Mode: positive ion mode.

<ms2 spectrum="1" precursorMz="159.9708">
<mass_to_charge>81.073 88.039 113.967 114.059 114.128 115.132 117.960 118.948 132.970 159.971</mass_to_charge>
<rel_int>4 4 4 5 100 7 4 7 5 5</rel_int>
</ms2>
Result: Ion formula probably C4H2NO4S+. This scan alone may not settle the call. Much of the strong signal is not assigned to this ion. Retention 118 s.

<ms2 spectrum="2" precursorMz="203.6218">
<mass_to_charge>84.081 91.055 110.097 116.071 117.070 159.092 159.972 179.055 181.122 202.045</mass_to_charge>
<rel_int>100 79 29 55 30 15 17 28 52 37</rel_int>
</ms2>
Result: Unknown. Retention 111 s.

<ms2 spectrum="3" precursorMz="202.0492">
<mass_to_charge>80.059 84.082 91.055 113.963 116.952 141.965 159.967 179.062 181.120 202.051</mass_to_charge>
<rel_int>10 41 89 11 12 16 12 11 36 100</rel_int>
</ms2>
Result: Small ions: 91.055 C7H7+. Commonly read as 91.055 (benzyl or tropylium), though other structures fit. Retention 111 s.

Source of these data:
Organism or sample type: Homo sapiens
Acquired on: maXis 4G
Preparation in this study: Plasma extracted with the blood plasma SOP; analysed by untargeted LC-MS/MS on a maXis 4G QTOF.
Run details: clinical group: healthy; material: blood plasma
Title: Nobel twin study blood plasma
Accession: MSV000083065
